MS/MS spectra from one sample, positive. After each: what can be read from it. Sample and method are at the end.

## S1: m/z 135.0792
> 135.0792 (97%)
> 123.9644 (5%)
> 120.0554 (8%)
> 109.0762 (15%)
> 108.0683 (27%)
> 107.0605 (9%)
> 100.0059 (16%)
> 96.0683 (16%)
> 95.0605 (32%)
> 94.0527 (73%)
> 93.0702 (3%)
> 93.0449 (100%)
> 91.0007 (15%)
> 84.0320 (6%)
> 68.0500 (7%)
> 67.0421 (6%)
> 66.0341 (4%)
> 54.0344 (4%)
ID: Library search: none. No confident formula. Losses from the precursor: HCN to 108.0683. Fragments with one fitting formula: 120.0554 C6H6N3+, 107.0605 C6H7N2+, 95.0605 C5H7N2+, 93.0449 C5H5N2+, 68.0500 C4H6N+. It comes off at 7.1 min.

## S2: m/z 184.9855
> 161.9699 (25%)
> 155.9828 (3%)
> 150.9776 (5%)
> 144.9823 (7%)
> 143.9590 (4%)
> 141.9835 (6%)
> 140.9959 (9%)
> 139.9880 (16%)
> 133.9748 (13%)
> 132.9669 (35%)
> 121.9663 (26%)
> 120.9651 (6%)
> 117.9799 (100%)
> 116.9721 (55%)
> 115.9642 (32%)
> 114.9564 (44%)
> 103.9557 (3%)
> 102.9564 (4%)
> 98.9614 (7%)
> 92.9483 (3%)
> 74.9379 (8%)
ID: Reads as inorganic or metal-containing ion. It comes off at 7.1 min.

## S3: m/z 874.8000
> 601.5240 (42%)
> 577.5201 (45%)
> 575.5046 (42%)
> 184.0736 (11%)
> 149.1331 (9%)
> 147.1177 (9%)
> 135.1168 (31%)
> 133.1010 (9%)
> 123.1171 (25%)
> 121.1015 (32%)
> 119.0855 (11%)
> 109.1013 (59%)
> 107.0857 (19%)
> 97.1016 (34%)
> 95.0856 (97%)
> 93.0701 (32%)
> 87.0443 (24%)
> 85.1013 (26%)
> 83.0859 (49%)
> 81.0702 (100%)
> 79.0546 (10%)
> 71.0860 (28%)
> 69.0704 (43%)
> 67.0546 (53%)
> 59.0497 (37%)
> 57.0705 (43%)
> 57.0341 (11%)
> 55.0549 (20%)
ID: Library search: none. No confident formula. Fragments with one fitting formula: 149.1331 C11H17+, 147.1177 C11H15+, 135.1168 C10H15+, 123.1171 C9H15+, 119.0855 C9H11+, 109.1013 C8H13+, 107.0857 C8H11+, 97.1016 C7H13+, 95.0856 C7H11+, 93.0701 C7H9+, 87.0443 C4H7O2+, 85.1013 C6H13+, 83.0859 C6H11+, 81.0702 C6H9+, 79.0546 C6H7+, 71.0860 C5H11+, 69.0704 C5H9+, 67.0546 C5H7+, 59.0497 C3H7O+, 57.0705 C4H9+, 57.0341 C3H5O+, 55.0549 C4H7+. It comes off at 7.0 min.

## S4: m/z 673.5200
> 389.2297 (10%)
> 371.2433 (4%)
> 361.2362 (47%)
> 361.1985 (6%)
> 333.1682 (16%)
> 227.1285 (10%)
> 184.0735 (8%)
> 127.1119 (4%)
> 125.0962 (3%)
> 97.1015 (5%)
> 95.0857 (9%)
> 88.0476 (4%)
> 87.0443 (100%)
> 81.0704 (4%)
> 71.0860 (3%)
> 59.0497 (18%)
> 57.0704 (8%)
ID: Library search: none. No confident formula. Fragments with one fitting formula: 95.0857 C7H11+, 87.0443 C4H7O2+, 59.0497 C3H7O+, 57.0704 C4H9+. It comes off at 7.1 min.

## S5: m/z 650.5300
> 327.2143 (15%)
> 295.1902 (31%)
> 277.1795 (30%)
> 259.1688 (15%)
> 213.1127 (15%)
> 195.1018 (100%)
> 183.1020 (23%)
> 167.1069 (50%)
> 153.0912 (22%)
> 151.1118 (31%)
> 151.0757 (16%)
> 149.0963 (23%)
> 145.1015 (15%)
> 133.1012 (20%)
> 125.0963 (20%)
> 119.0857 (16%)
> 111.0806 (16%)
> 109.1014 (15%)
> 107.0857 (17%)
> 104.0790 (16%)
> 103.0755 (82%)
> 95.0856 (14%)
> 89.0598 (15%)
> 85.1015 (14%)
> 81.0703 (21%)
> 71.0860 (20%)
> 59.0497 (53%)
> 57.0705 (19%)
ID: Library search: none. Tentative formulas, best first: C34H72N3O8+ (96% of fragment height). Fragments with one fitting formula: 145.1015 C11H13+, 119.0857 C9H11+, 109.1014 C8H13+, 107.0857 C8H11+, 95.0856 C7H11+, 89.0598 C4H9O2+, 85.1015 C6H13+, 81.0703 C6H9+, 71.0860 C5H11+, 59.0497 C3H7O+, 57.0705 C4H9+. Possible markers: 89.0598 (polyethylene glycol unit). It comes off at 7.0 min.

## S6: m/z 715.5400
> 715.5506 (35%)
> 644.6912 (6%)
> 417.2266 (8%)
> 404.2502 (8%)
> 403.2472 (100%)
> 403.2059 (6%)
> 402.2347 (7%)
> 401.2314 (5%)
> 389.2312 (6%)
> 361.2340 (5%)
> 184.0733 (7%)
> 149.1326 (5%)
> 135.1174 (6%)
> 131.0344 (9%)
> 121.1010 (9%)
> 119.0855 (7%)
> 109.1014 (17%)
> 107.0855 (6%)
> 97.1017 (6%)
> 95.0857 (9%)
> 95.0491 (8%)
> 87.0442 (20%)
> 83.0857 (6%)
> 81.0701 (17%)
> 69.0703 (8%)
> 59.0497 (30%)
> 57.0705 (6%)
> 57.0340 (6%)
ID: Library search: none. Tentative formulas, best first: C39H76N2O7P+ (100% of fragment height). Fragments with one fitting formula: 149.1326 C11H17+, 135.1174 C10H15+, 119.0855 C9H11+, 109.1014 C8H13+, 107.0855 C8H11+, 97.1017 C7H13+, 95.0857 C7H11+, 87.0442 C4H7O2+, 83.0857 C6H11+, 81.0701 C6H9+, 69.0703 C5H9+, 59.0497 C3H7O+, 57.0705 C4H9+, 57.0340 C3H5O+. It comes off at 7.1 min.

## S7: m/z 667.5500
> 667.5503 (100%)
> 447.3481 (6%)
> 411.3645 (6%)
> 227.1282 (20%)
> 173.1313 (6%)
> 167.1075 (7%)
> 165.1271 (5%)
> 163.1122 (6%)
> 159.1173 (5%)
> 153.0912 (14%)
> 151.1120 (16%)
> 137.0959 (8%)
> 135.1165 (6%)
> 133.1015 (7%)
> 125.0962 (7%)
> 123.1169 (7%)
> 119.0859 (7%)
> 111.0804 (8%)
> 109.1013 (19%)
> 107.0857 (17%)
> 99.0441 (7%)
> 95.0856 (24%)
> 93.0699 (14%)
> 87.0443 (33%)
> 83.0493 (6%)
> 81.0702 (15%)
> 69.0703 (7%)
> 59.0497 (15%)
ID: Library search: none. Tentative formulas, best first: C40H75O7+ (100% of fragment height). If right, neutral C40H74O7, [M+H]+. Under C40H75O7+: main product ions: 227.1282 C12H19O4+, 167.1075 C10H15O2+, 165.1271 C11H17O+, 163.1122 C11H15O+, 159.1173 C12H15+, 153.0912 C9H13O2+, 151.1120 C10H15O+, 137.0959 C9H13O+, 135.1165 C10H15+, 123.1169 C9H15+, 119.0859 C9H11+, 111.0804 C7H11O+, 109.1013 C8H13+, 107.0857 C8H11+, 99.0441 C5H7O2+, 95.0856 C7H11+, 93.0699 C7H9+, 87.0443 C4H7O2+, 83.0493 C5H7O+, 81.0702 C6H9+, 69.0703 C5H9+, 59.0497 C3H7O+. It comes off at 7.0 min.

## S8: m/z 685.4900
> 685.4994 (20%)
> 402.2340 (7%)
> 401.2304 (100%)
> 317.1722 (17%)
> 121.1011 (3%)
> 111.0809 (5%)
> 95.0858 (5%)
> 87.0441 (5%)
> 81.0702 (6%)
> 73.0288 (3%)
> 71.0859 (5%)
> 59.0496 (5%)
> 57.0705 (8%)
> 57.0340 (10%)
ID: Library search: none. Tentative formulas, best first: C37H70N2O7P+ (100% of fragment height). Fragments with one fitting formula: 95.0858 C7H11+, 87.0441 C4H7O2+, 81.0702 C6H9+, 71.0859 C5H11+, 59.0496 C3H7O+, 57.0705 C4H9+, 57.0340 C3H5O+. It comes off at 7.1 min.

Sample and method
Organism or sample type: Homo sapiens
MS platform: Q Exactive
Extract: ethanol-water (9:1)
Method: C18 positive ESI, Q Exactive
Clinical group: healthy
Material: arm skin
Title: Amerindians UrbanizationGradient
Repository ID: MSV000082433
